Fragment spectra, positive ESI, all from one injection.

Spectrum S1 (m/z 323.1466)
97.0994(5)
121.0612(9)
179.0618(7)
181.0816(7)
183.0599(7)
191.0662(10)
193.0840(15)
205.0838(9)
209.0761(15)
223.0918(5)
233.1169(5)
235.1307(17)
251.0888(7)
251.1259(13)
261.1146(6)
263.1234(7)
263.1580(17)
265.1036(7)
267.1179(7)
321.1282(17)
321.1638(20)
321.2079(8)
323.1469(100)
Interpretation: Tentative composition C15H24NaO6+. This spectrum alone may not be enough to confirm it. Observed at 11.7 min.

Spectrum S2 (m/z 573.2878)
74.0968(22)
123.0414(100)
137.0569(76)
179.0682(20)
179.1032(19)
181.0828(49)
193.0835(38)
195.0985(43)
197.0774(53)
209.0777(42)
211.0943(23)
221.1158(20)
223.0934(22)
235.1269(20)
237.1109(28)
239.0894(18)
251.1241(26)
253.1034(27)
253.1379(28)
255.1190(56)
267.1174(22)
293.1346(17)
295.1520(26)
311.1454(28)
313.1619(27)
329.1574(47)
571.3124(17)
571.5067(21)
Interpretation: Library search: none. Candidate ion formulas, none certain: C27H42N4NaO8+ (96% of fragment height). Observed at 11.9 min.

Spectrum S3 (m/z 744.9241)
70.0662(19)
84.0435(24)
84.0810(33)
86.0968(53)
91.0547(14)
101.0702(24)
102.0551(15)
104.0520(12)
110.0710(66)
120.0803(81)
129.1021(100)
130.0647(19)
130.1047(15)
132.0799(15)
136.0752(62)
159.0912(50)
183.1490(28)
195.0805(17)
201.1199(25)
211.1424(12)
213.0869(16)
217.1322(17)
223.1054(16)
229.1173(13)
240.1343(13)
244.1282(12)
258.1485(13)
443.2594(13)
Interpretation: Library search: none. No confident formula. By mass alone: 159.0912 C10H11N2+, 136.0752 C8H10NO+, 132.0799 C9H10N+, 130.0647 C9H8N+, 129.1021 C6H13N2O+, 120.0803 C8H10N+, 110.0710 C5H8N3+, 102.0551 C4H8NO2+, 101.0702 C4H9N2O+, 84.0810 C5H10N+, 84.0435 C4H6NO+. Observed at 4.8 min.

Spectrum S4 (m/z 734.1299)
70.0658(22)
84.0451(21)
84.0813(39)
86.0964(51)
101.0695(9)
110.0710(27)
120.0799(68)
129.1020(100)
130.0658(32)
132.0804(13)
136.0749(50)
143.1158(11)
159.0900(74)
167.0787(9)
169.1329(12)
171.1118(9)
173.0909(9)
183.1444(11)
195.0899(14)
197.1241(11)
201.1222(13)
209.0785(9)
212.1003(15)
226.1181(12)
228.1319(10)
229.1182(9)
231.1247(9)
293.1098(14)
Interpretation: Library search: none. No confident formula. By mass alone: 173.0909 C7H13N2O3+, 169.1329 C9H17N2O+, 136.0749 C8H10NO+, 132.0804 C9H10N+, 129.1020 C6H13N2O+, 120.0799 C8H10N+, 110.0710 C5H8N3+, 86.0964 C5H12N+. Observed at 5.1 min.

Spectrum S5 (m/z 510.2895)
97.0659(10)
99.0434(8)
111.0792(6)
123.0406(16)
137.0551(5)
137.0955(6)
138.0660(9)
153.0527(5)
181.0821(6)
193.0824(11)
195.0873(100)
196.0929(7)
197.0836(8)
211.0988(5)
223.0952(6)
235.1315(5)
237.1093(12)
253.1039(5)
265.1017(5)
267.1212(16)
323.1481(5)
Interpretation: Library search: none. No confident formula. By mass alone: 138.0660 C6H8N3O+, 137.0955 C9H13O+, 99.0434 C5H7O2+. Observed at 6.3 min.

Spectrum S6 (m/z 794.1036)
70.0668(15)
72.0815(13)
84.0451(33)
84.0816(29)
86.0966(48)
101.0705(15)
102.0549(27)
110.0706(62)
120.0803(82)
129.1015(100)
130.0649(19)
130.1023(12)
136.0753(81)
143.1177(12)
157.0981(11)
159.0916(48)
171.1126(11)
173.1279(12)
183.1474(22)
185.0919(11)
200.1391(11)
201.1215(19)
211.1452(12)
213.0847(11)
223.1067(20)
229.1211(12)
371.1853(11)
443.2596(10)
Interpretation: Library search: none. No confident formula. By mass alone: 173.1279 C8H17N2O2+, 171.1126 C8H15N2O2+, 159.0916 C10H11N2+, 143.1177 C7H15N2O+, 136.0753 C8H10NO+, 130.0649 C9H8N+, 129.1015 C6H13N2O+, 120.0803 C8H10N+, 110.0706 C5H8N3+, 102.0549 C4H8NO2+, 101.0705 C4H9N2O+, 86.0966 C5H12N+. Observed at 4.8 min.

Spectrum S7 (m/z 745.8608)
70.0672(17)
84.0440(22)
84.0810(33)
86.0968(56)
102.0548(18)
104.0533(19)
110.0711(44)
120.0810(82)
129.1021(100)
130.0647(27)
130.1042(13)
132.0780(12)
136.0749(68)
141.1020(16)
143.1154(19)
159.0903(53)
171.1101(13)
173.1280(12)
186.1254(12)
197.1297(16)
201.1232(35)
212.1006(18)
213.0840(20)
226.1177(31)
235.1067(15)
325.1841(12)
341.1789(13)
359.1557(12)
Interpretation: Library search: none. No confident formula. By mass alone: 173.1280 C8H17N2O2+, 141.1020 C7H13N2O+, 136.0749 C8H10NO+, 130.0647 C9H8N+, 129.1021 C6H13N2O+, 110.0711 C5H8N3+, 102.0548 C4H8NO2+, 84.0810 C5H10N+, 84.0440 C4H6NO+. Observed at 5.0 min.

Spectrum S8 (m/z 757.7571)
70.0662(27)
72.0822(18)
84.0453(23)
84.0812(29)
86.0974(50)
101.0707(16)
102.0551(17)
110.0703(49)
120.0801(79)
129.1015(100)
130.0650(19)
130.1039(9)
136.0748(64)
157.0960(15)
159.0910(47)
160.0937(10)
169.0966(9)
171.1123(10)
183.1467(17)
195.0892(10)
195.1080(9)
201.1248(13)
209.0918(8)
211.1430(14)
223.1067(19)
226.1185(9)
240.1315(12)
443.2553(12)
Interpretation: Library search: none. No confident formula. By mass alone: 171.1123 C8H15N2O2+, 169.0966 C8H13N2O2+, 159.0910 C10H11N2+, 136.0748 C8H10NO+, 130.0650 C9H8N+, 129.1015 C6H13N2O+, 120.0801 C8H10N+, 110.0703 C5H8N3+, 102.0551 C4H8NO2+, 101.0707 C4H9N2O+. Observed at 4.8 min.

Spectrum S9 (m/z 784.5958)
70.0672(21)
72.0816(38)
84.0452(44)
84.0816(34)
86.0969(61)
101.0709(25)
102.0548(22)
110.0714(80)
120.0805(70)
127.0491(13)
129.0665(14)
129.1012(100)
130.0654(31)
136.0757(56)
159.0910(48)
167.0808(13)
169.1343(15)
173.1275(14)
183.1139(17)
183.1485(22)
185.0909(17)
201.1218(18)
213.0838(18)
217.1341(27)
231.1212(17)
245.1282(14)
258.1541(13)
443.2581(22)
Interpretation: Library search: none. No confident formula. By mass alone: 167.0808 C8H11N2O2+, 159.0910 C10H11N2+, 136.0757 C8H10NO+, 127.0491 C5H7N2O2+, 120.0805 C8H10N+, 102.0548 C4H8NO2+, 101.0709 C4H9N2O+. Observed at 4.7 min.

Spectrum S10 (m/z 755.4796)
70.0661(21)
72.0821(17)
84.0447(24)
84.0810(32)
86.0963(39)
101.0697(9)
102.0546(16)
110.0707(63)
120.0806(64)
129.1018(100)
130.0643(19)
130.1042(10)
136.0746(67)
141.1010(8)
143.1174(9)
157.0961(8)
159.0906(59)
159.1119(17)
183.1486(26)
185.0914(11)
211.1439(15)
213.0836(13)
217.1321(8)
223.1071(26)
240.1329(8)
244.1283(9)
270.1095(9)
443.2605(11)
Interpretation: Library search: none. No confident formula. By mass alone: 159.1119 C7H15N2O2+, 159.0906 C10H11N2+, 143.1174 C7H15N2O+, 130.0643 C9H8N+, 129.1018 C6H13N2O+, 120.0806 C8H10N+, 110.0707 C5H8N3+, 102.0546 C4H8NO2+, 86.0963 C5H12N+, 84.0810 C5H10N+. Observed at 4.8 min.

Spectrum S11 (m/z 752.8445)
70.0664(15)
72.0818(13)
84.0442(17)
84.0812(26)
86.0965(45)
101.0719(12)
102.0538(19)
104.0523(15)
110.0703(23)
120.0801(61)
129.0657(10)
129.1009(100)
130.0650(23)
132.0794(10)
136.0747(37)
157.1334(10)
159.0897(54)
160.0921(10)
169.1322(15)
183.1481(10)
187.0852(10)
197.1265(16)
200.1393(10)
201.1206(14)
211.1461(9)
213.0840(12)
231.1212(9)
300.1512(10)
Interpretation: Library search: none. No confident formula. By mass alone: 157.1334 C8H17N2O+, 130.0650 C9H8N+, 129.0657 C5H9N2O2+, 120.0801 C8H10N+, 110.0703 C5H8N3+, 86.0965 C5H12N+, 84.0442 C4H6NO+. Observed at 5.0 min.

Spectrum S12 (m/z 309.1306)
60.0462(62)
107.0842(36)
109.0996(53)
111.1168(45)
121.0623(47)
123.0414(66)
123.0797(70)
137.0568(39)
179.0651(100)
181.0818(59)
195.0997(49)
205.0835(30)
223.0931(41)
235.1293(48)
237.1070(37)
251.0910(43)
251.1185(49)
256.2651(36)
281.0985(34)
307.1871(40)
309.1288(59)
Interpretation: Tentative composition C14H22NaO6+. This spectrum alone may not be enough to confirm it. Observed at 9.2 min.

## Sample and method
MS platform: maXis
Run type: blank
Data set: Rat Pelvic Floor Muscles Test Dataset Upload 2
